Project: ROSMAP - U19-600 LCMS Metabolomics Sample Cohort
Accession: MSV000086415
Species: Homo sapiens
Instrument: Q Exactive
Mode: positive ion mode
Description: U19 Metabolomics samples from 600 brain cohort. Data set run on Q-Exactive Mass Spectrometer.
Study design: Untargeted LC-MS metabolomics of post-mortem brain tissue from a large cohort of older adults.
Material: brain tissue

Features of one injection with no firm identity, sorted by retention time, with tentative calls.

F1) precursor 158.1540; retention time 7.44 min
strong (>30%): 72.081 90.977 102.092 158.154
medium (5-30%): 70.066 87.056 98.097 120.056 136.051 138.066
Ion C9H20NO+, likely [M+H]+ of C9H19NO; structure open.

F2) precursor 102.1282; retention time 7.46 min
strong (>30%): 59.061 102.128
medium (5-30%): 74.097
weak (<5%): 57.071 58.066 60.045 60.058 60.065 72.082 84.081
Ion formula C6H16N+; adduct and structure open.

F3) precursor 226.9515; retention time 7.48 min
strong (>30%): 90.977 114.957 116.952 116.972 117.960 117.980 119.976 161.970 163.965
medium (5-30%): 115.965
Reads as inorganic or metal-containing ion. Confidence 0.80.

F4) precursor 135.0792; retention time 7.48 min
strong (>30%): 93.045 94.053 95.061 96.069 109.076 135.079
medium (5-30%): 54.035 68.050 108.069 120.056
Precursor loses HCN to 108.069. Fragments with one fitting formula: 120.056 C6H6N3+, 95.061 C5H7N2+, 93.045 C5H5N2+. No confident formula. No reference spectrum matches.

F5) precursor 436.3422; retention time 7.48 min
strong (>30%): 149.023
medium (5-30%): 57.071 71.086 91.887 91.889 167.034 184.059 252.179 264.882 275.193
Ion formula C26H46NO4+; adduct and structure open. A better scan would help confirm this. Confidence 0.95.
Structure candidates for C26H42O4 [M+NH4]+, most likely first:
  Dinonyl phthalate, CCCCCCCCCOC(=O)c1ccccc1C(=O)OCCCCCCCCC, p=0.11
  Octyl decyl phthalate, CCCCCCCCCCOC(=O)c1ccccc1C(=O)OCCCCCCCC, p=0.04
  2-octadecoxycarbonylbenzoic acid, CCCCCCCCCCCCCCCCCCOC(=O)c1ccccc1C(=O)O, p=0.04
  something else, p=0.81
Peak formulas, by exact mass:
  m/z 57.071 C4H9+
  m/z 71.086 C5H11+
  m/z 149.023 C8H5O3+
  m/z 167.034 C8H7O4+

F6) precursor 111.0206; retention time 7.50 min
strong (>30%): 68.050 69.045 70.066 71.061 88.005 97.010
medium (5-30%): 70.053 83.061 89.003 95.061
No confident formula. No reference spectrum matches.

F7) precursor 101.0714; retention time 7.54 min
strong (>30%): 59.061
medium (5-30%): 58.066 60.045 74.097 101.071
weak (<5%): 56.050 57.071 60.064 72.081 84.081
Ion C4H9N2O+, likely [M+H]+ of C4H8N2O; structure open. Confidence 0.78.
Structure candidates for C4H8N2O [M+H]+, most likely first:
  N-(1-aminoethenyl)acetamide, C=C(N)NC(C)=O, p=0.19
  N-(methyliminomethyl)acetamide, CN=CNC(C)=O, p=0.07
  something else, p=0.74
Peak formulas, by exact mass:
  m/z 58.066 C3H8N+
  m/z 59.061 C2H7N2+
  m/z 60.045 C2H6NO+
  m/z 101.071 precursor

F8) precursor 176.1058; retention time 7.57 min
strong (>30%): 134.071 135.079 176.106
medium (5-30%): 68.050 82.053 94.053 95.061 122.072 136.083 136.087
Fragments with one fitting formula: 136.087 C7H10N3+, 134.071 C7H8N3+, 122.072 C6H8N3+, 68.050 C4H6N+. No confident formula. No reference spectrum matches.

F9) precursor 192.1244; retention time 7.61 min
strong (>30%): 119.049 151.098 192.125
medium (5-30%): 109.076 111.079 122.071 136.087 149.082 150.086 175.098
Tentative composition C9H14N5+. Confidence 0.88.
Peak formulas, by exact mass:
  m/z 109.076 C6H9N2+
  m/z 122.071 C6H8N3+
  m/z 136.087 C7H10N3+
  m/z 149.082 C7H9N4+
  m/z 151.098 C7H11N4+
  m/z 175.098 C9H11N4+
  m/z 192.125 precursor

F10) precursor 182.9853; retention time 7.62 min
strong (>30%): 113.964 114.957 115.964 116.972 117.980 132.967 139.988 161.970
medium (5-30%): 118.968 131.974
Reads as inorganic or metal-containing ion. Confidence 0.80.

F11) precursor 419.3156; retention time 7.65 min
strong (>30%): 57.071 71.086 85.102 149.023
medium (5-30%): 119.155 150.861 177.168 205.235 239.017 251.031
Fragments with one fitting formula: 149.023 C8H5O3+, 85.102 C6H13+, 71.086 C5H11+. No confident formula. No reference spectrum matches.

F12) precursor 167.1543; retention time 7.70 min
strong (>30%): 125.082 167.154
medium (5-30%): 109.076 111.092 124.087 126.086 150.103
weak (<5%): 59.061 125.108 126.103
Tentative composition C10H19N2+. A better scan would help confirm this. Much of the strong signal is not assigned to this ion.

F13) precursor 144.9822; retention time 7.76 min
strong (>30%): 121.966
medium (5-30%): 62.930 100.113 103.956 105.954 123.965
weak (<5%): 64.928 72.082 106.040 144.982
Reads as inorganic or metal-containing ion. Confidence 0.80.

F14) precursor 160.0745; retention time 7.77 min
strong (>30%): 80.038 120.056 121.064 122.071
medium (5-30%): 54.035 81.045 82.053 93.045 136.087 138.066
Fragments with one fitting formula: 120.056 C6H6N3+, 93.045 C5H5N2+, 81.045 C4H5N2+. No confident formula. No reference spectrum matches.

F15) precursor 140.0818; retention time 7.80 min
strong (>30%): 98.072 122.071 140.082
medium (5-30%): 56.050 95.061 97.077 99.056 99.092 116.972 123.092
Ion C6H10N3O+, likely [M+H]+ of C6H9N3O; structure open. Confidence 0.85.
Peak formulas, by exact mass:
  m/z 56.050 C3H6N+
  m/z 95.061 C5H7N2+
  m/z 97.077 C5H9N2+
  m/z 98.072 C4H8N3+
  m/z 99.056 C4H7N2O+
  m/z 122.071 C6H8N3+
  m/z 140.082 precursor

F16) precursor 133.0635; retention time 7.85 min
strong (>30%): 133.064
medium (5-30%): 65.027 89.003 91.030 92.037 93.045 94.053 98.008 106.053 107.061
Precursor loses HCN to 106.053. Fragments with one fitting formula: 93.045 C5H5N2+, 91.030 C5H3N2+. No confident formula. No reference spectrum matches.

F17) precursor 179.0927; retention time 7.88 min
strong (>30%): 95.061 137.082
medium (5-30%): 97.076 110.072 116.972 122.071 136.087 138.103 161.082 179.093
Ion C8H11N4O+, likely [M+H]+ of C8H10N4O; structure open. Confidence 0.84.
Peak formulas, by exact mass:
  m/z 95.061 C5H7N2+
  m/z 97.076 C5H9N2+
  m/z 110.072 C5H8N3+
  m/z 122.071 C6H8N3+
  m/z 136.087 C7H10N3+
  m/z 137.082 C6H9N4+
  m/z 161.082 C8H9N4+
  m/z 179.093 precursor

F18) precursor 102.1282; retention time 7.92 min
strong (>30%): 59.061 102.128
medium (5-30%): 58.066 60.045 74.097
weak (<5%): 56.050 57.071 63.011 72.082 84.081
Ion formula C6H16N+; adduct and structure open.

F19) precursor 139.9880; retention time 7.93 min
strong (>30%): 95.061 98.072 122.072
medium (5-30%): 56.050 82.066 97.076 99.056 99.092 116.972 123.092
Reads as inorganic or metal-containing ion. A better scan would help confirm this. Confidence 0.78.

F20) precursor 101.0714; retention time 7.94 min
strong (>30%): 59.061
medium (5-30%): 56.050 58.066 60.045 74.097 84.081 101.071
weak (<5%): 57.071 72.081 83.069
Ion C4H9N2O+, likely [M+H]+ of C4H8N2O; structure open. Confidence 0.80.
Peak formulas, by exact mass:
  m/z 56.050 C3H6N+
  m/z 58.066 C3H8N+
  m/z 59.061 C2H7N2+
  m/z 60.045 C2H6NO+
  m/z 101.071 precursor

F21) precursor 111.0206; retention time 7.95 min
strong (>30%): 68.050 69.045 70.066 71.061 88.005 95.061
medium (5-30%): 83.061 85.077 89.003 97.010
No confident formula. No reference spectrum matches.

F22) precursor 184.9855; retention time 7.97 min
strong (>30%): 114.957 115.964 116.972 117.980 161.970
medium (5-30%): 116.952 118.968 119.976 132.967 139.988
Reads as inorganic or metal-containing ion. A better scan would help confirm this. Confidence 0.78.

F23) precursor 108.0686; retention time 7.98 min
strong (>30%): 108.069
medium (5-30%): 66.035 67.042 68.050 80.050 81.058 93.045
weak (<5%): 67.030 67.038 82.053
Precursor loses HCN to 81.058. Fragments with one fitting formula: 93.045 C5H5N2+, 80.050 C5H6N+, 68.050 C4H6N+. No confident formula. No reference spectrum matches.

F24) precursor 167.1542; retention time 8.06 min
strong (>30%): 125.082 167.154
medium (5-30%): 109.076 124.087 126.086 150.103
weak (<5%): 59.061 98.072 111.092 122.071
Tentative composition C10H19N2+. The call may need more than this one scan. Much of the strong signal is not assigned to this ion.

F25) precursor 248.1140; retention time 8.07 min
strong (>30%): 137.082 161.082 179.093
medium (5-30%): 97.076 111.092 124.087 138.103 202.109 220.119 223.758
Tentative composition C11H14N5O2+. Confidence 0.61.
Peak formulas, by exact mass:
  m/z 97.076 C5H9N2+
  m/z 111.092 C6H11N2+
  m/z 124.087 C6H10N3+
  m/z 137.082 C6H9N4+
  m/z 138.103 C7H12N3+
  m/z 161.082 C8H9N4+
  m/z 179.093 C8H11N4O+
  m/z 202.109 C10H12N5+
  m/z 220.119 C10H14N5O+

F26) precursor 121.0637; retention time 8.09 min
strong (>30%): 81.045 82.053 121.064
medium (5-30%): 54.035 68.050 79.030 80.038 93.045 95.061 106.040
Fragments with one fitting formula: 106.040 C5H4N3+, 93.045 C5H5N2+, 81.045 C4H5N2+, 79.030 C4H3N2+, 68.050 C4H6N+. No confident formula. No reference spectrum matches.

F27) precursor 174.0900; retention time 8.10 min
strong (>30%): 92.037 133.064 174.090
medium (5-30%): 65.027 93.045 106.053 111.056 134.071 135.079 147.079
Precursor loses HCN to 147.079. Fragments with one fitting formula: 134.071 C7H8N3+. No confident formula. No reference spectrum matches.

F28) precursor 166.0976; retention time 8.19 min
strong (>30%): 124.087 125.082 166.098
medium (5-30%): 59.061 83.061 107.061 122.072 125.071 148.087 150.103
Ion C8H12N3O+, likely [M+H]+ of C8H11N3O; structure open. Confidence 0.89.
Structure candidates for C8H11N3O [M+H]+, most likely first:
  N-(2,5-dimethylpyrimidin-4-yl)acetamide, CC(=O)Nc1nc(C)ncc1C (in silico), p=0.09
  CC(=O)Nc1cnc(C)nc1C (in silico), p=0.04
  CC(=O)Nc1nc(C)cnc1C (in silico), p=0.04
  something else, p=0.83
Peak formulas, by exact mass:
  m/z 59.061 C2H7N2+
  m/z 83.061 C4H7N2+
  m/z 107.061 C6H7N2+
  m/z 122.072 C6H8N3+
  m/z 124.087 C6H10N3+
  m/z 125.071 C6H9N2O+
  m/z 148.087 C8H10N3+
  m/z 166.098 precursor

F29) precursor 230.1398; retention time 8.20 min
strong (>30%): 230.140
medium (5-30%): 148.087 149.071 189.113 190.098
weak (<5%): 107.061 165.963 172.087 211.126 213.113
Ion formula C12H16N5+; adduct and structure open. Class: Diazines. A better scan would help confirm this. Confidence 0.98.
Peak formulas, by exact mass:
  m/z 107.061 C6H7N2+
  m/z 148.087 C8H10N3+
  m/z 172.087 C10H10N3+
  m/z 189.113 C10H13N4+
  m/z 230.140 precursor

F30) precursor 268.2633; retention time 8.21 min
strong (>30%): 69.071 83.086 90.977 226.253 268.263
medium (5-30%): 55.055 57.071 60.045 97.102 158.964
Tentative composition C17H34NO+. Confidence 0.80.
Structure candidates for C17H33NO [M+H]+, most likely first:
  N-[(E)-pentadec-2-enyl]acetamide, CCCCCCCCCCCCC=CCNC(C)=O, p=0.28
  something else, p=0.72
Peak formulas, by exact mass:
  m/z 55.055 C4H7+
  m/z 57.071 C4H9+
  m/z 60.045 C2H6NO+
  m/z 69.071 C5H9+
  m/z 83.086 C6H11+
  m/z 97.102 C7H13+
  m/z 226.253 C15H32N+
  m/z 268.263 precursor

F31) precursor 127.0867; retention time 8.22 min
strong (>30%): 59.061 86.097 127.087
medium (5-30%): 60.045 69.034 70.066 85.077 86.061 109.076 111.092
Ion formula C6H11N2O+; adduct and structure open. Confidence 1.00.
Peak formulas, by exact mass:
  m/z 59.061 C2H7N2+
  m/z 60.045 C2H6NO+
  m/z 69.034 C4H5O+
  m/z 70.066 C4H8N+
  m/z 85.077 C4H9N2+
  m/z 86.061 C4H8NO+
  m/z 109.076 C6H9N2+
  m/z 127.087 precursor

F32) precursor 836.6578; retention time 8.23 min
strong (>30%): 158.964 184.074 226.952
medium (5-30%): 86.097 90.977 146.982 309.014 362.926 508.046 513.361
Fragments with one fitting formula: 86.097 C5H12N+. No confident formula. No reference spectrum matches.

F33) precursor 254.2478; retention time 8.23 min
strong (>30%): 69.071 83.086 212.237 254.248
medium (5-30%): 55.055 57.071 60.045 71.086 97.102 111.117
Ion C16H32NO+, likely [M+H]+ of C16H31NO; structure open. Confidence 0.82.
Peak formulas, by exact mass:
  m/z 55.055 C4H7+
  m/z 57.071 C4H9+
  m/z 60.045 C2H6NO+
  m/z 69.071 C5H9+
  m/z 71.086 C5H11+
  m/z 83.086 C6H11+
  m/z 97.102 C7H13+
  m/z 111.117 C8H15+
  m/z 212.237 C14H30N+
  m/z 254.248 precursor

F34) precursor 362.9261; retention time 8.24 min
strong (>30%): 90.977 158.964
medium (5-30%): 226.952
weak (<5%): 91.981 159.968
Likely salt cluster ion: C5H5O10Na6+. Confidence 0.94.
